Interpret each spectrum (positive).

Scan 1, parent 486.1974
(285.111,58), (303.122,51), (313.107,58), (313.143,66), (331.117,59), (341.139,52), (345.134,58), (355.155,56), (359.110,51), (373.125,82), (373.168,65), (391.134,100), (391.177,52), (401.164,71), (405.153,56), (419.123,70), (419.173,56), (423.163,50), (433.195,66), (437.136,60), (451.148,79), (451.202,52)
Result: Ion formula C22H32NO11+; adduct and structure open. Retention time: 6.0 min.

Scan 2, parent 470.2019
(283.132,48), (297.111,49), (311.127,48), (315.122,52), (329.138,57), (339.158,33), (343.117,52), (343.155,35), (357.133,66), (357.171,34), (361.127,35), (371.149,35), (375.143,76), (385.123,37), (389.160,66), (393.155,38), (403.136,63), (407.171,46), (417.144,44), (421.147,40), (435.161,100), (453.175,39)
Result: C22H32NO10+; most likely C22H28O10 as [M+NH4]+. No structure assigned. Retention time: 6.1 min.
Annotated peaks: 311.127: C19H19O4+ | 329.138: C19H21O5+ | 339.158: C21H23O4+ | 343.117: C19H19O6+ | 343.155: C20H23O5+ | 357.133: C20H21O6+ | 357.171: C21H25O5+ | 361.127: C19H21O7+ | 371.149: C21H23O6+ (CH9NO4 lost) | 375.143: C20H23O7+ (C2H9NO3 lost) | 389.160: C21H25O7+ (CH7NO3 lost) | 393.155: C20H25O8+ (C2H7NO2 lost) | 407.171: C21H27O8+ (CH5NO2 lost) | 421.147: C21H25O9+ (CH7NO lost) | 453.175: C22H29O10+ (NH3 lost)

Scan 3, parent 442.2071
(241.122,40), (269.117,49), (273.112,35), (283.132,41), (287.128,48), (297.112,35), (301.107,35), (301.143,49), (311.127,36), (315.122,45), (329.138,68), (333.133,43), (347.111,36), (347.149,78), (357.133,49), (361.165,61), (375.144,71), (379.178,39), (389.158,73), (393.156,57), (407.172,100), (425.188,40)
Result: C21H32NO9+; most likely C21H28O9 as [M+NH4]+. No structure assigned. Retention time: 6.3 min.
Annotated peaks: 241.122: C16H17O2+ | 283.132: C18H19O3+ | 297.112: C18H17O4+ | 301.143: C18H21O4+ | 311.127: C19H19O4+ | 315.122: C18H19O5+ | 329.138: C19H21O5+ | 333.133: C18H21O6+ | 347.111: C18H19O7+ (C3H13NO2 lost) | 347.149: C19H23O6+ (C2H9NO3 lost) | 357.133: C20H21O6+ (CH11NO3 lost) | 361.165: C20H25O6+ (CH7NO3 lost) | 375.144: C20H23O7+ (CH9NO2 lost) | 389.158: C21H25O7+ (2 H2O + NH3 lost) | 393.156: C20H25O8+ (CH7NO lost)

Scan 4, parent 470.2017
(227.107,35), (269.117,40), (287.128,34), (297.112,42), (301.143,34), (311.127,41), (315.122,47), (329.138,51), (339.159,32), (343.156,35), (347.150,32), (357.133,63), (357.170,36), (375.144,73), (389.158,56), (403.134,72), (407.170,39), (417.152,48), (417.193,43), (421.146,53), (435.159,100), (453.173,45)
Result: Ion formula C22H32NO10+; adduct and structure open. Retention time: 6.2 min.
Annotated peaks: 227.107: C15H15O2+ | 287.128: C17H19O4+ | 301.143: C18H21O4+ | 311.127: C19H19O4+ | 329.138: C19H21O5+ | 339.159: C21H23O4+ | 343.156: C20H23O5+ | 347.150: C19H23O6+ | 357.133: C20H21O6+ | 357.170: C21H25O5+ | 375.144: C20H23O7+ (C2H9NO3 lost) | 389.158: C21H25O7+ (CH7NO3 lost) | 407.170: C21H27O8+ (CH5NO2 lost) | 417.152: C22H25O8+ (2 H2O + NH3 lost)

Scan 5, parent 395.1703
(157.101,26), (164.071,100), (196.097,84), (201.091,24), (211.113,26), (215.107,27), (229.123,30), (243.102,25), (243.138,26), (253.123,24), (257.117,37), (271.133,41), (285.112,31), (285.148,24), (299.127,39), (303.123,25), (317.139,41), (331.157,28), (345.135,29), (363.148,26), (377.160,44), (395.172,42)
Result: C20H27O8+; most likely C20H26O8 as [M+H]+. No structure assigned. Retention time: 6.0 min.
Annotated peaks: 157.101: C12H13+ | 201.091: C13H13O2+ | 211.113: C15H15O+ | 215.107: C14H15O2+ | 229.123: C15H17O2+ | 243.102: C15H15O3+ | 243.138: C16H19O2+ | 253.123: C17H17O2+ | 257.117: C16H17O3+ | 271.133: C17H19O3+ | 285.112: C17H17O4+ | 285.148: C18H21O3+ | 299.127: C18H19O4+ (C2H8O4 lost) | 303.123: C17H19O5+ (C3H8O3 lost) | 317.139: C18H21O5+ (C2H6O3 lost) | 345.135: C19H21O6+ (CH6O2 lost) | 377.160: C20H25O7+ (H2O lost) | 395.172: C20H27O8+ (precursor)

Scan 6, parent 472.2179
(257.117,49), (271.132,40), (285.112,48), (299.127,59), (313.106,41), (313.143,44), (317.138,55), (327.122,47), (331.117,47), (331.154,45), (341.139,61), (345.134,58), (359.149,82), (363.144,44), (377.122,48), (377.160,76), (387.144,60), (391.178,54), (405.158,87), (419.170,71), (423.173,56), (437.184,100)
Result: Ion formula C22H34NO10+; adduct and structure open. Retention time: 6.2 min.
Annotated peaks: 257.117: C16H17O3+ | 313.143: C19H21O4+ | 327.122: C19H19O5+ | 331.154: C19H23O5+ | 341.139: C20H21O5+ | 345.134: C19H21O6+ | 359.149: C20H23O6+ | 363.144: C19H23O7+ | 377.122: C19H21O8+ (C3H13NO2 lost) | 377.160: C20H25O7+ (C2H9NO3 lost) | 387.144: C21H23O7+ (CH11NO3 lost) | 419.170: C22H27O8+ (2 H2O + NH3 lost)

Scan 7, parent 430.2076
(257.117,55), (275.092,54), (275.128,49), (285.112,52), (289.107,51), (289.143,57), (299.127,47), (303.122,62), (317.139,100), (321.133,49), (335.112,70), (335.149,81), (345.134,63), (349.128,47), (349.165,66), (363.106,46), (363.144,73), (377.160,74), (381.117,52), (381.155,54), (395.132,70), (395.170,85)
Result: Likely metal adduct ion. Retention time: 6.0 min.

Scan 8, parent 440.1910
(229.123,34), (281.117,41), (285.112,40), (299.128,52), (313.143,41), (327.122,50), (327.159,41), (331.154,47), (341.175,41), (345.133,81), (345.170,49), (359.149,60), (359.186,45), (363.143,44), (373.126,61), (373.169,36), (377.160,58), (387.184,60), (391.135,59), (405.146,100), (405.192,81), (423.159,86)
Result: Ion formula C21H30NO9+; adduct and structure open. Retention time: 6.3 min.
Annotated peaks: 229.123: C15H17O2+ | 281.117: C18H17O3+ | 299.128: C18H19O4+ | 313.143: C19H21O4+ | 327.122: C19H19O5+ | 327.159: C20H23O4+ | 331.154: C19H23O5+ | 345.133: C19H21O6+ (C2H9NO3 lost) | 345.170: C20H25O5+ (CH5NO4 lost) | 359.149: C20H23O6+ (CH7NO3 lost) | 363.143: C19H23O7+ (C2H7NO2 lost) | 377.160: C20H25O7+ (CH5NO2 lost)

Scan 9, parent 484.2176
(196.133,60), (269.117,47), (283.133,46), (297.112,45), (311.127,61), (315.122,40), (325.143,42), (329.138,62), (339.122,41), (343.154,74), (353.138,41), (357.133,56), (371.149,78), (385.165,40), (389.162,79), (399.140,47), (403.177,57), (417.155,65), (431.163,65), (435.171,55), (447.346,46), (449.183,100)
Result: Ion formula C23H34NO10+; adduct and structure open. Retention time: 6.4 min.

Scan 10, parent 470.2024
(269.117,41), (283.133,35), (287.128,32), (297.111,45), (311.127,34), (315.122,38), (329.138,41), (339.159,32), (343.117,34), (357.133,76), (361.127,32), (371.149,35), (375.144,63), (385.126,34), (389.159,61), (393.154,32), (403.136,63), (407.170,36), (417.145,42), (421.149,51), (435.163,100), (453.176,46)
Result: Ion formula C22H32NO10+; adduct and structure open. Retention time: 6.0 min.
Annotated peaks: 287.128: C17H19O4+ | 311.127: C19H19O4+ | 329.138: C19H21O5+ | 339.159: C21H23O4+ | 343.117: C19H19O6+ | 357.133: C20H21O6+ | 361.127: C19H21O7+ | 371.149: C21H23O6+ (CH9NO4 lost) | 375.144: C20H23O7+ (C2H9NO3 lost) | 389.159: C21H25O7+ (CH7NO3 lost) | 393.154: C20H25O8+ (C2H7NO2 lost) | 407.170: C21H27O8+ (CH5NO2 lost) | 421.149: C21H25O9+ (CH7NO lost) | 453.176: C22H29O10+ (NH3 lost)

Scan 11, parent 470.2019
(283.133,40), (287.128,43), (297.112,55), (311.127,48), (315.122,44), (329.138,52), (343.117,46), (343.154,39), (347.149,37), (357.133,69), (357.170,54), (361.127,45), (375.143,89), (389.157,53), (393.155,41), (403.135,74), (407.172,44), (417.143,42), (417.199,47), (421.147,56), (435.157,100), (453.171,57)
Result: Ion formula C22H32NO10+; adduct and structure open. Retention time: 6.3 min.
Annotated peaks: 287.128: C17H19O4+ | 311.127: C19H19O4+ | 329.138: C19H21O5+ | 343.117: C19H19O6+ | 343.154: C20H23O5+ | 347.149: C19H23O6+ | 357.133: C20H21O6+ | 357.170: C21H25O5+ | 361.127: C19H21O7+ | 375.143: C20H23O7+ (C2H9NO3 lost) | 393.155: C20H25O8+ (C2H7NO2 lost) | 417.199: C19H31NO9+• | 421.147: C21H25O9+ (CH7NO lost)

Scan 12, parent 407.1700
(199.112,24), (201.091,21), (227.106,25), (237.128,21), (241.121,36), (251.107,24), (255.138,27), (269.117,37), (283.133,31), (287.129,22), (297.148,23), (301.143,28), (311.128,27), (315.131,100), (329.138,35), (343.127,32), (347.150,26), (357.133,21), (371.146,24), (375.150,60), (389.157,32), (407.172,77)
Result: C21H27O8+; most likely C21H26O8 as [M+H]+. No structure assigned. Retention time: 6.4 min.
Annotated peaks: 199.112: C14H15O+ | 201.091: C13H13O2+ | 227.106: C15H15O2+ | 237.128: C17H17O+ | 255.138: C17H19O2+ | 269.117: C17H17O3+ | 283.133: C18H19O3+ | 287.129: C17H19O4+ | 297.148: C19H21O3+ | 301.143: C18H21O4+ | 311.128: C19H19O4+ (C2H8O4 lost) | 329.138: C19H21O5+ (C2H6O3 lost) | 347.150: C19H23O6+ (C2H4O2 lost) | 357.133: C20H21O6+ (CH6O2 lost) | 407.172: C21H27O8+ (precursor)

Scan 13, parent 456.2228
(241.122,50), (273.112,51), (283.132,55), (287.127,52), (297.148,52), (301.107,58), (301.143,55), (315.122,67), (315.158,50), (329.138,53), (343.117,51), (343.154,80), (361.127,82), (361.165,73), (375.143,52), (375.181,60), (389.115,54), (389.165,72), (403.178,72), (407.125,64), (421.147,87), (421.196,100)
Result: C22H34NO9+; most likely C22H30O9 as [M+NH4]+. No structure assigned. Retention time: 6.3 min.

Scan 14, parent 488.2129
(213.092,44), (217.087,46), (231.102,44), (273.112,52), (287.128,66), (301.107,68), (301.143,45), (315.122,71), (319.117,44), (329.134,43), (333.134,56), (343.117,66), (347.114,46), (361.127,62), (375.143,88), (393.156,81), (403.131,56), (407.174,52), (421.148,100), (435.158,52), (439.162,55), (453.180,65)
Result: C22H34NO11+; most likely C22H30O11 as [M+NH4]+. No structure assigned. Retention time: 6.2 min.
Annotated peaks: 213.092: C14H13O2+ | 217.087: C13H13O3+ | 231.102: C14H15O3+ | 343.117: C19H19O6+ | 361.127: C19H21O7+ | 375.143: C20H23O7+ | 393.156: C20H25O8+ (C2H9NO3 lost) | 421.148: C21H25O9+ (CH9NO2 lost) | 439.162: C21H27O10+ (CH7NO lost)

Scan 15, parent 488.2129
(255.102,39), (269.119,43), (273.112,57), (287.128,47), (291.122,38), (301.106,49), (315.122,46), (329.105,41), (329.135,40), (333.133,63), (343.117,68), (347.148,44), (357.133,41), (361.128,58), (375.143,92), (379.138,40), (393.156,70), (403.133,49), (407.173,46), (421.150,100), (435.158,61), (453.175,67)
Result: C22H34NO11+; most likely C22H30O11 as [M+NH4]+. No structure assigned. Retention time: 6.1 min.
Annotated peaks: 255.102: C16H15O3+ | 291.122: C16H19O5+ | 343.117: C19H19O6+ | 347.148: C19H23O6+ | 357.133: C20H21O6+ | 361.128: C19H21O7+ | 375.143: C20H23O7+ | 379.138: C19H23O8+ | 393.156: C20H25O8+ (C2H9NO3 lost) | 421.150: C21H25O9+ (CH9NO2 lost) | 453.175: C22H29O10+ (H2O + NH3 lost)

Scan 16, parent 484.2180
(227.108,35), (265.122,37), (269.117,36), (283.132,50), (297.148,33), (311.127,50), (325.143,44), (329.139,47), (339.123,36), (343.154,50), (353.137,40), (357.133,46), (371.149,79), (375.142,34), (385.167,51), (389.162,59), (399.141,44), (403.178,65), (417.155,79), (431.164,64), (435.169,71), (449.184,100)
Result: C23H34NO10+; most likely C23H30O10 as [M+NH4]+. No structure assigned. Retention time: 6.2 min.

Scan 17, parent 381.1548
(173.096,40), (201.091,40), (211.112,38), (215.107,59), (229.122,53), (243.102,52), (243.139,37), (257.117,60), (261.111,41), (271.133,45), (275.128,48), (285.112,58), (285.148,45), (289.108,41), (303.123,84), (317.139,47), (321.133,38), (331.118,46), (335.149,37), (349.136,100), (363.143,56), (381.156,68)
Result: C19H25O8+; most likely C19H24O8 as [M+H]+. No structure assigned. Retention time: 6.1 min.
Annotated peaks: 173.096: C12H13O+ | 201.091: C13H13O2+ | 211.112: C15H15O+ | 215.107: C14H15O2+ | 229.122: C15H17O2+ | 243.102: C15H15O3+ | 243.139: C16H19O2+ | 257.117: C16H17O3+ | 261.111: C15H17O4+ | 271.133: C17H19O3+ | 275.128: C16H19O4+ | 285.112: C17H17O4+ (C2H8O4 lost) | 285.148: C18H21O3+ (CH4O5 lost) | 289.108: C16H17O5+ (C3H8O3 lost) | 303.123: C17H19O5+ (C2H6O3 lost) | 317.139: C18H21O5+ (CH2O2 + H2O lost) | 321.133: C17H21O6+ (C2H4O2 lost) | 331.118: C18H19O6+ (CH6O2 lost) | 335.149: C18H23O6+ (CH2O2 lost) | 363.143: C19H23O7+ (H2O lost) | 381.156: C19H25O8+ (precursor)

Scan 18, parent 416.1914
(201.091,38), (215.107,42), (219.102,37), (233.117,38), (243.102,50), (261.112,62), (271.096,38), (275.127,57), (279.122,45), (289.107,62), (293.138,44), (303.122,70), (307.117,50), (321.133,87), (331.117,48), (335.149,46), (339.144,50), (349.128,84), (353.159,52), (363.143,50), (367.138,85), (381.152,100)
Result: C19H30NO9+; most likely C19H26O9 as [M+NH4]+. No structure assigned. Retention time: 6.4 min.
Annotated peaks: 201.091: C13H13O2+ | 215.107: C14H15O2+ | 219.102: C13H15O3+ | 233.117: C14H17O3+ | 271.096: C16H15O4+ | 275.127: C16H19O4+ | 279.122: C15H19O5+ | 289.107: C16H17O5+ | 293.138: C16H21O5+ | 303.122: C17H19O5+ | 307.117: C16H19O6+ | 321.133: C17H21O6+ (C2H9NO3 lost) | 331.117: C18H19O6+ (CH11NO3 lost) | 335.149: C18H23O6+ (CH7NO3 lost) | 339.144: C17H23O7+ (C2H7NO2 lost) | 349.128: C18H21O7+ (CH9NO2 lost) | 353.159: C18H25O7+ (CH5NO2 lost) | 363.143: C19H23O7+ (2 H2O + NH3 lost) | 367.138: C18H23O8+ (CH7NO lost)

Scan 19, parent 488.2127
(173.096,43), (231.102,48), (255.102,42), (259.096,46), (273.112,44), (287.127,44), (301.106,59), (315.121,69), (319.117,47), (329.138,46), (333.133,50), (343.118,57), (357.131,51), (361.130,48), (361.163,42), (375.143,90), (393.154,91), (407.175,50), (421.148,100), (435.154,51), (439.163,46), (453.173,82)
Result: C22H34NO11+; most likely C22H30O11 as [M+NH4]+. No structure assigned. Retention time: 6.4 min.

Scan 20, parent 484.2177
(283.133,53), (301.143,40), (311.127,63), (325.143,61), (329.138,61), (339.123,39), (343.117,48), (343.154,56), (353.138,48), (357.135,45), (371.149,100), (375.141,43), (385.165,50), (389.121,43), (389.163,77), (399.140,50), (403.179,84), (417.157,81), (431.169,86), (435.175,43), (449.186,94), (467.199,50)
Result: C23H34NO10+; most likely C23H30O10 as [M+NH4]+. No structure assigned. Retention time: 6.1 min.

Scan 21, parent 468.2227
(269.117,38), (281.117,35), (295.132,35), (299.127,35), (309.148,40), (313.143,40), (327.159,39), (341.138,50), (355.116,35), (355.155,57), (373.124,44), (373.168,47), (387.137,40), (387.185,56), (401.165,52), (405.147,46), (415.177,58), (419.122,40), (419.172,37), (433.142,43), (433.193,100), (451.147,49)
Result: C23H34NO9+; most likely C23H30O9 as [M+NH4]+. No structure assigned. Retention time: 6.2 min.

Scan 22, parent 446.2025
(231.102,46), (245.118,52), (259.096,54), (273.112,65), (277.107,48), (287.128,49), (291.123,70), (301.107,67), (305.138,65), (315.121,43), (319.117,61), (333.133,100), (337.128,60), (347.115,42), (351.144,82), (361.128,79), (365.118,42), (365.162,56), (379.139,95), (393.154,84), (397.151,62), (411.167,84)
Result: C20H32NO10+; most likely C20H28O10 as [M+NH4]+. No structure assigned. Retention time: 6.0 min.
Annotated peaks: 231.102: C14H15O3+ | 245.118: C15H17O3+ | 287.128: C17H19O4+ | 301.107: C17H17O5+ | 305.138: C17H21O5+ | 315.121: C18H19O5+ | 319.117: C17H19O6+ | 333.133: C18H21O6+ | 337.128: C17H21O7+ | 351.144: C18H23O7+ (C2H9NO3 lost) | 361.128: C19H21O7+ (CH11NO3 lost) | 379.139: C19H23O8+ (CH9NO2 lost) | 393.154: C20H25O8+ (2 H2O + NH3 lost) | 397.151: C19H25O9+ (CH7NO lost) | 411.167: C20H27O9+ (H2O + NH3 lost)

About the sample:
Source given for the study: environmental samples
Acquired on: Q Exactive
Preparation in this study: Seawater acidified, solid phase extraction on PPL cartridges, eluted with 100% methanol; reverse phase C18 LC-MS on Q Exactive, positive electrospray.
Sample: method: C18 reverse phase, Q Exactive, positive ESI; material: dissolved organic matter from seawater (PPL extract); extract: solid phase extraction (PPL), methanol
Dataset: Lab ETNP 2017 and 2018
